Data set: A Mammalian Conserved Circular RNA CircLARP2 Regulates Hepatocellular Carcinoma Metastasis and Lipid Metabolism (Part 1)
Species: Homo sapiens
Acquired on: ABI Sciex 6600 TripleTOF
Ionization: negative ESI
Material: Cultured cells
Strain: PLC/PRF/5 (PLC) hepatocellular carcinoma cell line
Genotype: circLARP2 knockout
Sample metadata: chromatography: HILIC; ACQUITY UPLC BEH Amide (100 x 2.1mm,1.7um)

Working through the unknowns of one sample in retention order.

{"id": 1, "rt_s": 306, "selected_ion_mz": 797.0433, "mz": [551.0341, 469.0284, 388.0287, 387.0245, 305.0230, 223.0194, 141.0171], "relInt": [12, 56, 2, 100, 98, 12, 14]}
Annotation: Reads as salt cluster ion (C20H30O20Na9-). Confidence 0.83.

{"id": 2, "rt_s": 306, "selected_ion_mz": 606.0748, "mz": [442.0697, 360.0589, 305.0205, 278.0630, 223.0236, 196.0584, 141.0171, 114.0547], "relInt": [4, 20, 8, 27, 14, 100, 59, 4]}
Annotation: Ranked ion formulas (unconfirmed): C17H26N3O17P2- (100% of fragment height).

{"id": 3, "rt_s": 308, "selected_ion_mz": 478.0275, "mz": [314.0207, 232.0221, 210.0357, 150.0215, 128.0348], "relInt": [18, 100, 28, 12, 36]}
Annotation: Ranked ion formulas (unconfirmed): C20H16NO9S2- (100% of fragment height).

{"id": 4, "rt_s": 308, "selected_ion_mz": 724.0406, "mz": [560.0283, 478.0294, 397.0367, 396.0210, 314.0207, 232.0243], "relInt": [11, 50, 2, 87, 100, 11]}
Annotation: Ranked ion formulas (unconfirmed): C24H23NO23P- (100% of fragment height).

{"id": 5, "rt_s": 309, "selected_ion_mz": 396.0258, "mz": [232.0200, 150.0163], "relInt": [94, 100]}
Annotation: No annotation.

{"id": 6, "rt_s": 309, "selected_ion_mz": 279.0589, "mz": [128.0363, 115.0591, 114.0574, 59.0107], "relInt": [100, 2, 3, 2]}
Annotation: Best ion formula, uncertain: C10H12N2NaO6-. Another ion of the same compound would help confirm this. Confidence 0.86.
Annotated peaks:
128.0363 = C5H6NO3-

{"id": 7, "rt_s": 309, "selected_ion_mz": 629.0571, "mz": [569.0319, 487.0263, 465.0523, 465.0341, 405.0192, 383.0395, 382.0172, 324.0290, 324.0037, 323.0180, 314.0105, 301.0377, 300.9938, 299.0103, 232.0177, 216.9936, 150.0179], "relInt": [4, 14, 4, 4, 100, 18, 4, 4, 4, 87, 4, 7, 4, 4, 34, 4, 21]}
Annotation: Best ion formula, uncertain: C18H23N4O17P2-. A better scan would help confirm this. Confidence 0.75.

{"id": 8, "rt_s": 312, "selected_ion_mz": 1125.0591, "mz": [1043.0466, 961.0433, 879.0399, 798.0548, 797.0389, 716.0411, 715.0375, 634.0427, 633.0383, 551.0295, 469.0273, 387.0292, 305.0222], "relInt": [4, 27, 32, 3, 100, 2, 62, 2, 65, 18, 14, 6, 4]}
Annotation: Reads as salt cluster ion (C28H42O28Na13-). Confidence 0.58.

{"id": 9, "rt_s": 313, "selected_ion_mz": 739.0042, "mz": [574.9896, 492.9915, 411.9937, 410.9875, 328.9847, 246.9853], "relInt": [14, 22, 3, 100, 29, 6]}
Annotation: Reads as salt cluster ion (C14H23N2O21Na8-). Confidence 0.92.

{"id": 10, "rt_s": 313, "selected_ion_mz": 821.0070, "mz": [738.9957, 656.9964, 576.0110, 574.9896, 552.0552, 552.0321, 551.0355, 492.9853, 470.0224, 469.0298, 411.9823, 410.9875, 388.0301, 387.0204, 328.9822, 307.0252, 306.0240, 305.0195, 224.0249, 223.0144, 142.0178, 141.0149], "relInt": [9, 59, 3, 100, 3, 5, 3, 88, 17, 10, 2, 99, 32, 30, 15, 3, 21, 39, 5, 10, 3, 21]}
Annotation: Reads as salt cluster ion (C16H26N2O23Na9-). Confidence 0.86.

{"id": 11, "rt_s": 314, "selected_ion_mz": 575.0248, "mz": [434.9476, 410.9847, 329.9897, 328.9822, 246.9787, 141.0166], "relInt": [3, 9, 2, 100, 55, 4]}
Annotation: Reads as inorganic or metal-containing ion. Confidence 0.80.

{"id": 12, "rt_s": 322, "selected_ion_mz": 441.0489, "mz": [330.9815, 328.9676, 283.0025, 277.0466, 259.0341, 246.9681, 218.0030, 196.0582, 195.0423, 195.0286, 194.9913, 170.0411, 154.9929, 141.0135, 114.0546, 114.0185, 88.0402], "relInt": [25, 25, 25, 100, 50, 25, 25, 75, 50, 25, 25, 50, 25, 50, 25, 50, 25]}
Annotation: Fragments with one fitting formula: 114.0185 C4H4NO3-, 88.0402 C3H6NO2-.

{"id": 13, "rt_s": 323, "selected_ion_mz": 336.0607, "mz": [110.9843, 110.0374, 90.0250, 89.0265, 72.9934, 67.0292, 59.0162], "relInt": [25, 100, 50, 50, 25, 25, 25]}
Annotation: Fragments with one fitting formula: 72.9934 C2HO3-, 67.0292 C3H3N2-.

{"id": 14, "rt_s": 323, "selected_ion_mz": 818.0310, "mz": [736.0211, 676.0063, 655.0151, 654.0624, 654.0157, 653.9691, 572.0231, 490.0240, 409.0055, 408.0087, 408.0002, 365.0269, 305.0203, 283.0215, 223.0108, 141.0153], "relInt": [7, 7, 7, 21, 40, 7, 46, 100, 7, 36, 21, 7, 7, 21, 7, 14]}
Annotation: Reads as salt cluster ion (C18H29NO22Na9-). Confidence 0.59.

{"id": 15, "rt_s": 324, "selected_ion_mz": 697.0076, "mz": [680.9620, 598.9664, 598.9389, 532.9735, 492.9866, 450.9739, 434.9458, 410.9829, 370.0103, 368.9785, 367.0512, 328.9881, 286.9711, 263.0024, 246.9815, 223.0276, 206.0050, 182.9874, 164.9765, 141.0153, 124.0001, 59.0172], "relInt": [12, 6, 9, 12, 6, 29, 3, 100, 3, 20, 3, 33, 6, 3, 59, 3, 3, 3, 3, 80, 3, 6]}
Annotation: Reads as inorganic or metal-containing ion. Confidence 0.65.

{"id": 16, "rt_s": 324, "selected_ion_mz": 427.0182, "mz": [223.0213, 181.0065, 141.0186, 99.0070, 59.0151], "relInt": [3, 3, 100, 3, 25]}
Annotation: Reads as salt cluster ion (C10H16O11Na5-). Confidence 0.88.

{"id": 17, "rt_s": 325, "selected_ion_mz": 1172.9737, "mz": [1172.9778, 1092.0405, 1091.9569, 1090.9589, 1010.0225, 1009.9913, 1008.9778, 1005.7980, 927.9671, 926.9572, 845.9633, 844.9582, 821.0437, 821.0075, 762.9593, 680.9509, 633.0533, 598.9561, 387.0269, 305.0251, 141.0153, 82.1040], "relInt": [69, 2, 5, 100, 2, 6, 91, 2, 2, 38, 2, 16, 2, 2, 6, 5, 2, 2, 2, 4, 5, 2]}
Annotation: Reads as salt cluster ion (C26H42O30PNa10K2-). Confidence 0.65.

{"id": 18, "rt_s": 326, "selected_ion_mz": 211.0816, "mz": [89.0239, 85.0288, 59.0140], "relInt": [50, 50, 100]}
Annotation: Tentatively Perseitol, OCC(O)C(O)C(O)C(O)C(O)CO or a related isomer (C7H16O7, [M-H]-). Confidence 0.52.
Candidates, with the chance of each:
Fucitol, CC(O)C(O)C(O)C(O)CO as [M+HCOO]-, p=30%
Perseitol, OCC(O)C(O)C(O)C(O)C(O)CO as [M-H]-, p=30%
1-methoxyhexane-1,2,3,4,5,6-hexol, COC(O)C(O)C(O)C(O)C(O)CO as [M-H]-, p=5%
other, p=35%
Annotated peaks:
59.0140 = C2H3O2-
85.0288 = C4H5O2-
89.0239 = C3H5O3-

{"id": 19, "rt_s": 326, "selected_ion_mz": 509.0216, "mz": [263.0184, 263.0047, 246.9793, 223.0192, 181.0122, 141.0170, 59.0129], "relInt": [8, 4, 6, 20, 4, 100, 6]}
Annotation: Reads as salt cluster ion (C12H19O13Na6-). Confidence 0.65.

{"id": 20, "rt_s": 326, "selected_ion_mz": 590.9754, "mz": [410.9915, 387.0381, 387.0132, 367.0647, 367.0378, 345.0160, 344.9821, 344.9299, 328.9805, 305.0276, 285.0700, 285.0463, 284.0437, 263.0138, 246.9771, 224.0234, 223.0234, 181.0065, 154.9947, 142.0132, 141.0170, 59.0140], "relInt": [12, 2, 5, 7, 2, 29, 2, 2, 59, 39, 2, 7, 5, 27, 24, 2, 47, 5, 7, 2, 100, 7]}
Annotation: Reads as salt cluster ion (C12H19O14F3Na3K2-). Confidence 0.59. The spectrum may be mixed.

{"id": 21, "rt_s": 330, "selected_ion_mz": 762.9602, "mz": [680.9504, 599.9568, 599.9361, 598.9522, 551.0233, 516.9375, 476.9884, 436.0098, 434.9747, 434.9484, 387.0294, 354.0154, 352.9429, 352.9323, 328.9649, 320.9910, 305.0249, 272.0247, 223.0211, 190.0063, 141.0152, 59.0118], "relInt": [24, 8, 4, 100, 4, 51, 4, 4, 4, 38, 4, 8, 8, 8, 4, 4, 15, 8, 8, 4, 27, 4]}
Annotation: Reads as salt cluster ion (C16H27O20PNa5K2-). A better scan would help confirm this. Confidence 0.87.

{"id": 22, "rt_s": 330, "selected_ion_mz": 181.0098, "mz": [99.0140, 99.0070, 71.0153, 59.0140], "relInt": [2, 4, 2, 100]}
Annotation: Reads as salt cluster ion (C4H7O5Na2-). Confidence 0.97.
